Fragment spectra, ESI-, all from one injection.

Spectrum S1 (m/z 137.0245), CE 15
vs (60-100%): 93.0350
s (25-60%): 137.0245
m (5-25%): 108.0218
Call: C7H5O3-; most likely C7H6O3 as [M-H]-. No structure assigned. Likely class: Benzene and substituted derivatives. Confidence 0.95. Eluted at 495 s.
Structure candidates for C7H6O3 [M-H]-, most likely first: Salicylic acid, O=C(O)c1ccccc1O 30% | 4-Hydroxybenzoic acid, O=C(O)c1ccc(O)cc1 7% | 3,4-Dihydroxybenzaldehyde, O=Cc1ccc(O)c(O)c1 4% | not listed 59%
Peak formulas, by exact mass: m/z 93.0350 C6H5O- (CO2 lost) | m/z 137.0245 C7H5O3- (precursor)

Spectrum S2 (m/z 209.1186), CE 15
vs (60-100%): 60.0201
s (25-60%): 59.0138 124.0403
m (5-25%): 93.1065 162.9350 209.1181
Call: [M-H]- of C12H18O3; best candidate, uncertain: Jasmonic acid, CCC=CCC1C(=O)CCC1CC(=O)O. Confidence 0.57. Eluted at 913 s.
Structure candidates for C12H18O3 [M-H]-, most likely first: Jasmonic acid, CCC=CCC1C(=O)CCC1CC(=O)O 57% | Vibralactone D, CC(C)=CCC12CC(COC1=O)CC2O 4% | not listed 39%
Peak formulas, by exact mass: m/z 59.0138 C2H3O2- | m/z 209.1181 C12H17O3- (precursor)

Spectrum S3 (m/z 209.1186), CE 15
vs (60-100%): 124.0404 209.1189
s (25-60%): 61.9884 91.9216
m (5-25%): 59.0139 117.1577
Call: Best ion formula, uncertain: C12H17O3-. Some main peaks are unassigned, so the spectrum may be mixed. Eluted at 994 s.

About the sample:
Study organism: Phyllostachys bambusoides
Sample metadata: tissue: Dedifferentiated Cellular calli; genotype: wild-type; dev stage: Dedifferentiated cell
Dataset: The hormonome datasets from callus culture of P. bambusoides.
Accession: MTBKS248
